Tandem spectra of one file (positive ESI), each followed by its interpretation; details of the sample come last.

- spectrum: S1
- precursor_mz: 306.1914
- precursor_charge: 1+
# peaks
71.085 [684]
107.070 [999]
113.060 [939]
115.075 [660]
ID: Ion formula probably C14H28NO6+. Observed at 3.5 min. Collision energy 30.
Peak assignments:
  71.085 = C5H11+
  107.070 = C4H11O3+
  113.060 = C6H9O2+
  115.075 = C6H11O2+

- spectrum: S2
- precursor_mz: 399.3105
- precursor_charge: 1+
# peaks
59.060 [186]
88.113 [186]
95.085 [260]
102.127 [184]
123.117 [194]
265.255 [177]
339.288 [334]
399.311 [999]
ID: Ion formula probably C23H43O5+. Observed at 3.5 min. Collision energy 30.
Peak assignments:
  95.085 = C7H11+
  123.117 = C9H15+
  339.288 = C21H39O3+ (C2H4O2 lost)
  399.311 = precursor

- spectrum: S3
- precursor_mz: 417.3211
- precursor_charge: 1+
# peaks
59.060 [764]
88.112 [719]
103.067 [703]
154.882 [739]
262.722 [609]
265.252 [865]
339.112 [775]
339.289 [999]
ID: Ion formula C23H45O6+; adduct and structure open. Another ion of the same compound would help confirm this. Some main peaks are unassigned, so the spectrum may be mixed. Observed at 3.5 min. Collision energy 30.

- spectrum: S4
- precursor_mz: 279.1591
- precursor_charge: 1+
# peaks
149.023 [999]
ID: [M+H]+ of C16H22O4; a weak lead is Diisobutyl phthalate, CC(C)COC(=O)c1ccccc1C(=O)OCC(C)C or something close to it. Likely class: Benzene and substituted derivatives. Observed at 3.5 min. Collision energy 30.
Possible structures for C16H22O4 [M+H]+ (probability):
  Dibutyl phthalate, CCCCOC(=O)c1ccccc1C(=O)OCCCC (26%)
  Diisobutyl phthalate, CC(C)COC(=O)c1ccccc1C(=O)OCC(C)C (12%)
  not listed (62%)
Peak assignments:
  149.023 = C8H5O3+

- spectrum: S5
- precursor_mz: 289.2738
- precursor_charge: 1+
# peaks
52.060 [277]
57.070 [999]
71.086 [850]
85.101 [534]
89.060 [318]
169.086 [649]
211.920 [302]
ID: Ion C17H37O3+, likely [M+H]+ of C17H36O3; structure open. Observed at 3.5 min. Collision energy 30.
Peak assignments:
  57.070 = C4H9+
  71.086 = C5H11+
  85.101 = C6H13+

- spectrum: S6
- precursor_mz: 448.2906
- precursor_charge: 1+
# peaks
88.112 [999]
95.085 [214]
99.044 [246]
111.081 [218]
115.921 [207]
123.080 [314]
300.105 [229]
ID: Ranked ion formulas (unconfirmed): C22H42NO8+ (64% of fragment height). If C22H42NO8+: fragments: 123.080 C8H11O+, 111.081 C7H11O+, 99.044 C5H7O2+, 95.085 C7H11+. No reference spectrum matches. Observed at 3.5 min. Collision energy 30.

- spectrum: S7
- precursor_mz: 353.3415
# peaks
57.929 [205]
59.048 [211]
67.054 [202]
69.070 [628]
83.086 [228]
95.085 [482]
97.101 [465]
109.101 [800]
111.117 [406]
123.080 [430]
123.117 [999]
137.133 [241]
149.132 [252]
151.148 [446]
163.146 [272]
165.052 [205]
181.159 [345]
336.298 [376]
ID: Ion C23H45O2+, likely [M+H]+ of C23H44O2; structure open. The spectrum may be mixed. Observed at 3.6 min. Collision energy 30.
Peak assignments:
  67.054 = C5H7+
  69.070 = C5H9+
  83.086 = C6H11+
  95.085 = C7H11+
  97.101 = C7H13+
  109.101 = C8H13+
  111.117 = C8H15+
  123.080 = C8H11O+
  123.117 = C9H15+
  137.133 = C10H17+
  149.132 = C11H17+
  151.148 = C11H19+
  181.159 = C12H21O+

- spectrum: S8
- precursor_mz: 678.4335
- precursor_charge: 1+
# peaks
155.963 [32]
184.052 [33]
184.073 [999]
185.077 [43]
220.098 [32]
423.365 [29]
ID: Ion formula probably C34H65NO10P+. Another ion of the same compound would help confirm this. Observed at 3.6 min. Collision energy 30.
Peak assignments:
  184.073 = C5H15NO4P+

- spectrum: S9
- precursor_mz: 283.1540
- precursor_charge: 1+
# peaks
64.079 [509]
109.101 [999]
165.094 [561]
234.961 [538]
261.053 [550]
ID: Ion formula probably C15H23O5+. A better scan would help confirm this. Some main peaks are unassigned, so the spectrum may be mixed. The spectrum may be mixed. Observed at 3.6 min. Collision energy 30.

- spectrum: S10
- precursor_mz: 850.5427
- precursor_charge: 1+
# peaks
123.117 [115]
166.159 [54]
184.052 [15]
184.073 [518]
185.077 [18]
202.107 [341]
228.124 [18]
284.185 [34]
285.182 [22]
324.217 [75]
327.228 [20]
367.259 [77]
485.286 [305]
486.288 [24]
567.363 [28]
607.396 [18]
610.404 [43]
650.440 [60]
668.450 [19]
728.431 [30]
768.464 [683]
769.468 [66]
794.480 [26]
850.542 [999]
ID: Small ions: 166.159 C11H20N+, 123.117 C9H15+. No confident formula. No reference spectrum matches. Observed at 3.6 min. Collision energy 30.

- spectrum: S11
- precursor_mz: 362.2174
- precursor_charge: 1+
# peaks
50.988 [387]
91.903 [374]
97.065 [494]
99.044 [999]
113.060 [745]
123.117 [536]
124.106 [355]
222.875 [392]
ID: Ion formula probably C17H32NO7+. Observed at 3.6 min. Collision energy 30.
Possible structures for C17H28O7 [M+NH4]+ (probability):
  [6-oxo-6-(2-prop-2-enoyloxyethoxy)hexyl] 6-hydroxyhexanoate, C=CC(=O)OCCOC(=O)CCCCCOC(=O)CCCCCO (43%)
  not listed (57%)
Peak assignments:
  97.065 = C6H9O+
  99.044 = C5H7O2+
  113.060 = C6H9O2+
  123.117 = C9H15+

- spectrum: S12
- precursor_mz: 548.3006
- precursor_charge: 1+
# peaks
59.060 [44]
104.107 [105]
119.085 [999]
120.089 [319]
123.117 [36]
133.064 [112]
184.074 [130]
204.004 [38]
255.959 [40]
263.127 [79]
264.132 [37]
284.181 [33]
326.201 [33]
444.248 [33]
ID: Small ions: 119.085 C9H11+, 104.107 C5H14NO+. No confident formula. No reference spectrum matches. Observed at 3.6 min. Collision energy 30.

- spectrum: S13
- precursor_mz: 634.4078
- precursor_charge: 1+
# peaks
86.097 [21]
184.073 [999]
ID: A weak lead: PC 24:2;O, C32H60NO9P, [M+H]+. Observed at 3.6 min. Collision energy 30.
Peak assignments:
  184.073 = C5H15NO4P+

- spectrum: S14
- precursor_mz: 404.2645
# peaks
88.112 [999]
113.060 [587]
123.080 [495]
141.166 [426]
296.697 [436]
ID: Ion formula probably C20H38NO7+. A better scan would help confirm this. The spectrum may be mixed. Observed at 3.6 min. Collision energy 30.
Peak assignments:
  88.112 = C5H14N+
  113.060 = C6H9O2+
  123.080 = C8H11O+

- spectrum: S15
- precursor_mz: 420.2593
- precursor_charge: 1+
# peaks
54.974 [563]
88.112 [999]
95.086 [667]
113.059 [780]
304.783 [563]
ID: Ion formula probably C20H38NO8+. A better scan would help confirm this. Observed at 3.6 min. Collision energy 30.
Peak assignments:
  88.112 = C5H14N+
  95.086 = C7H11+
  113.059 = C6H9O2+

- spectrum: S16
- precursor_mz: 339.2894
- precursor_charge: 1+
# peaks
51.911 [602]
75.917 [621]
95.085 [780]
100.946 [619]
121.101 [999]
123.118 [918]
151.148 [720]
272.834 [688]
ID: Ion formula probably C21H39O3+. Possibly formed in the source. The spectrum may be mixed. Observed at 3.6 min. Collision energy 30.

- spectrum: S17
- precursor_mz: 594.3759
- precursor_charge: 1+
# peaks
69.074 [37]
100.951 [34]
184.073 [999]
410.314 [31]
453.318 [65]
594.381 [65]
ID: Likely the lipid PC 21:1;O (C29H56NO9P, [M+H]+). Observed at 3.6 min. Collision energy 30.
Peak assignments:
  184.073 = C5H15NO4P+
  594.381 = precursor

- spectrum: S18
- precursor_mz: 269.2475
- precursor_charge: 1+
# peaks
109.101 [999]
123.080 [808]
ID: Ion formula C17H33O2+; adduct and structure open. A better scan would help confirm this. The spectrum may be mixed. Observed at 3.6 min. Collision energy 30.
Peak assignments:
  109.101 = C8H13+
  123.080 = C8H11O+

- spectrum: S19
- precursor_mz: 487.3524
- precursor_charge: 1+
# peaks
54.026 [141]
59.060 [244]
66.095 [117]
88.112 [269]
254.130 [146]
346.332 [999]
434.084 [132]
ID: Precursor loses C2H8NO4P to 346.332. Small ions: 88.112 C5H14N+, 59.060 C2H7N2+. No confident formula. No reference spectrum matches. Observed at 3.6 min. Collision energy 30.

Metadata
Source: Caenorhabditis elegans
Mass spectrometer: Thermo Orbitrap ID-X Tribrid
Method: positive mode lipidomics, C18
Genotype: osm-8(dr170) mutant
Material: whole worms (day 1 adults)
Medium: NGM plates with OP50, 51 mM NaCl
Time: day 1 adult
Sample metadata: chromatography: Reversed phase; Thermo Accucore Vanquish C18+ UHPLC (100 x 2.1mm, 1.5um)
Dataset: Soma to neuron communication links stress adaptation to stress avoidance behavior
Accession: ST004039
